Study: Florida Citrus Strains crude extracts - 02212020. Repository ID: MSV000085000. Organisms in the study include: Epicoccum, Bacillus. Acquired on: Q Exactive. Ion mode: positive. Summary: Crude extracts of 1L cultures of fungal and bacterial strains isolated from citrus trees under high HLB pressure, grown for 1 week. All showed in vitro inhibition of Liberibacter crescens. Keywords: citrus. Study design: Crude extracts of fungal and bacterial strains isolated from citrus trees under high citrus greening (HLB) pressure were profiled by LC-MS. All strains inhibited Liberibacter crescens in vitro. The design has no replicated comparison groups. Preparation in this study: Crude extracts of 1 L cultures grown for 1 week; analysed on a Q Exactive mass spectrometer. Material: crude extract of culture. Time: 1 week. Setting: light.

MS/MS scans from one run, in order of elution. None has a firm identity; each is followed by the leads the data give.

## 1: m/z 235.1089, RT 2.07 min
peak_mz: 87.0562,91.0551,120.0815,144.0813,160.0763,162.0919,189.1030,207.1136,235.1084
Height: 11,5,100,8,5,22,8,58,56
label: C3H7N2O+,C7H7+,C8H10N+,C10H10N+ (C2H5NO3 lost),C10H10NO+ (C2H5NO2 lost),C10H12NO+ (C2H3NO2 lost),C11H13N2O+ (CH2O2 lost),C11H15N2O2+ (CO lost),C12H15N2O3+ precursor
Identity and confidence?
[M+H]+ of C12H14N2O3; a weak lead is CYCLO(-PHE-SER), O=C1NC(Cc2ccccc2)C(=O)NC1CO or something close to it. Likely class: Carboxylic acids and derivatives. Estimated probability 0.62.
Ranked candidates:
  62% CYCLO(-PHE-SER), O=C1NC(Cc2ccccc2)C(=O)NC1CO as [M+H]+
  6% Ser-phe, NC(CO)C(=O)NC(Cc1ccccc1)C(=O)O as [M+H-H2O]+
  32% not listed

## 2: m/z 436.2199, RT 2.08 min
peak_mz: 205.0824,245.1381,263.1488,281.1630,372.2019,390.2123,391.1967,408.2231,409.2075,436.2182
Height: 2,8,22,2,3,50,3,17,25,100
label: C7H13N2O5+,-,C11H20N4NaO2+,-,C17H27N5NaO3+ (CH2O2 + H2O lost),C17H29N5NaO4+ (CH2O2 lost),C17H28N4NaO5+ (CH3NO lost),C17H31N5NaO5+ (CO lost),C17H30N4NaO6+ (HCN lost),C18H31N5NaO6+ precursor
Identity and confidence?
Ion formula probably C18H31N5NaO6+. Estimated probability 0.54.

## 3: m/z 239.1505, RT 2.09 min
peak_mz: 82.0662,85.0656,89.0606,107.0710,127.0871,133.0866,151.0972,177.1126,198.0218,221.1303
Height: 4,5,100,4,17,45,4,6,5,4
label: -,C5H9O+,C4H9O2+ from *CCOCCO,C4H11O3+ from *OCCOCCO,-,C6H13O3+ from *CCOCCOCCO,C6H15O4+ from *OCCOCCOCCO,C8H17O4+ from *CCOCCOCCOCCO,-,-
Annotation?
[M+H]+ of C10H22O6, probably pentaethylene glycol, OCCOCCOCCOCCOCCO. Estimated probability 0.87.
Ranked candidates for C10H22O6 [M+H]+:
  87% pentaethylene glycol, OCCOCCOCCOCCOCCO
  13% not listed

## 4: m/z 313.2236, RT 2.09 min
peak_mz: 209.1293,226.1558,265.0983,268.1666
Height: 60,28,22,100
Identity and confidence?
Formula candidates: C15H29N4O3+ 0.17. Precursor loses C2H7N to 268.1666.

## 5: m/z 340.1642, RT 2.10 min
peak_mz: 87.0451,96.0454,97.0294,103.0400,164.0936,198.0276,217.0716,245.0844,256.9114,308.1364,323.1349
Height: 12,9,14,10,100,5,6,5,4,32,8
label: C4H7O2+,C5H6NO+,C5H5O2+,C4H7O3+,C7H10N5+,C5H4N5O4+,-,-,-,C13H18N5O4+ (CH4O lost),-
Identity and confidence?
Ion C14H22N5O5+, likely [M+H]+ of C14H21N5O5; structure open. Estimated probability 0.89.

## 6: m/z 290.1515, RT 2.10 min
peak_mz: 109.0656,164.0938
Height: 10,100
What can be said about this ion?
By mass alone: 109.0656 C7H9O+.

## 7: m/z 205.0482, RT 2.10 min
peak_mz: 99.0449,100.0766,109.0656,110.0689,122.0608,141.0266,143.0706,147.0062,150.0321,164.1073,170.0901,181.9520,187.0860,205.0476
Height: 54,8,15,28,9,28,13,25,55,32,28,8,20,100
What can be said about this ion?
Ion formula probably C9H10NaO4+.

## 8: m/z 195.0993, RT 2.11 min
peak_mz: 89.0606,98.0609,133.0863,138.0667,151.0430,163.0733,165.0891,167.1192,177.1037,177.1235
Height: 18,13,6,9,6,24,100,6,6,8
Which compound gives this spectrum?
Precursor loses CH2O to 165.0891, CH4O to 163.0733. By mass alone: 138.0667 C6H8N3O+, 89.0606 C4H9O2+. Often a marker: 89.0606 (polyethylene glycol unit); isomers are possible.

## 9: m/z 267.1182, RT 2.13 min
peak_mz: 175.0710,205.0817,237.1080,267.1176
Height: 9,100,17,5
label: -,C6H10N6NaO+ (C2H6O2 lost),C7H14N6NaO2+ (CH2O lost),C8H16N6NaO3+ precursor
What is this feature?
Ion C8H16N6NaO3+, likely [M+Na]+ of C8H16N6O3; structure open. Estimated probability 0.78.
Ranked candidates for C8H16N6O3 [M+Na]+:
  47% COCN(COC)c1nc(N)nc(NCO)n1
  10% COCNc1nc(NCO)nc(NCOC)n1
  5% COCNc1nc(N)nc(N(CO)COC)n1
  38% not listed

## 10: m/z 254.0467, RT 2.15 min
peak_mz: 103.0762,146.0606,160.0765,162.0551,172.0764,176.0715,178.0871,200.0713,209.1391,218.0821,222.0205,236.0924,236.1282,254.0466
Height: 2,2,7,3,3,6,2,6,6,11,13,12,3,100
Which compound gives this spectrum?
Precursor loses CH4O to 222.0205. By mass alone: 103.0762 C5H11O2+.

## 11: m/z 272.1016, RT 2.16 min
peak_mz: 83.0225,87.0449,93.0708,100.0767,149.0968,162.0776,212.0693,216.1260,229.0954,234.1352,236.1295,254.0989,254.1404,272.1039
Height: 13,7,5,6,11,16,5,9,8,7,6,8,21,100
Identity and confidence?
Precursor loses HNCO to 229.0954. By mass alone: 149.0968 C10H13O+, 100.0767 C5H10NO+, 93.0708 C7H9+, 87.0449 C4H7O2+.

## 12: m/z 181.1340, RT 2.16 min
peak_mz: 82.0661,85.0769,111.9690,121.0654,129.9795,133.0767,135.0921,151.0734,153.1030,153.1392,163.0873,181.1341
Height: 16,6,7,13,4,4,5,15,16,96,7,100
label: C5H8N+ (C5H9NO lost),C4H9N2+ (C6H8O lost),-,C8H9O+ (C2H8N2 lost),-,C8H9N2+ (C2H8O lost),C8H11N2+ (C2H6O lost),-,C8H13N2O+ (C2H4 lost),C9H17N2+ (CO lost),-,C10H17N2O+ precursor
Which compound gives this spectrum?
Composition C10H17N2O+; not identified further. A better scan would help confirm this. Estimated probability 0.94.
Ranked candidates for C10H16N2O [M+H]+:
  13% 2-cyano-N-(2-ethylcyclopropyl)-2-methylpropanamide, CCC1CC1NC(=O)C(C)(C)C#N
  10% 2-cyano-N-(2,2-dimethylcyclopropyl)-2-methylpropanamide, CC(C)(C#N)C(=O)NC1CC1(C)C
  77% not listed

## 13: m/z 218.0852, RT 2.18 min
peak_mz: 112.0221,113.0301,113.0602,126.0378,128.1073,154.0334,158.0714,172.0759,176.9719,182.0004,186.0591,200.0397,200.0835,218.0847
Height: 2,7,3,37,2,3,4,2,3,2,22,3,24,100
label: C5H6NS+,-,C6H9O2+,C6H8NS+ (C3H8O3 lost),C7H14NO+ (C2H2O2S lost),C7H8NOS+ (C2H8O2 lost),-,-,-,-,C8H12NO2S+ (CH4O lost),-,-,C9H16NO3S+ precursor
Identity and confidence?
Ion formula probably C9H16NO3S+. Estimated probability 0.64.

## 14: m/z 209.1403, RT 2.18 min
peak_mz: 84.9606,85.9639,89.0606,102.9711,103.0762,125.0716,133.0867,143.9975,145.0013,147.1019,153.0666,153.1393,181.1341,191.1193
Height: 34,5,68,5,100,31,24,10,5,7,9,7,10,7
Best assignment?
By mass alone: 153.1393 C9H17N2+, 133.0867 C6H13O3+, 125.0716 C6H9N2O+, 103.0762 C5H11O2+, 89.0606 C4H9O2+. Often a marker: 133.0867 (polyethylene glycol unit), 89.0606 (polyethylene glycol unit); isomers are possible.

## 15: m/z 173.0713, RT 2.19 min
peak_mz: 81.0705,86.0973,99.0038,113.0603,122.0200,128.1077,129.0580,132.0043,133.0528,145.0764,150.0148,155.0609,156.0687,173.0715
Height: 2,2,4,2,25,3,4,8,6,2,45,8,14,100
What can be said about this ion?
Ion formula probably C10H9N2O+. A better scan would help confirm this.
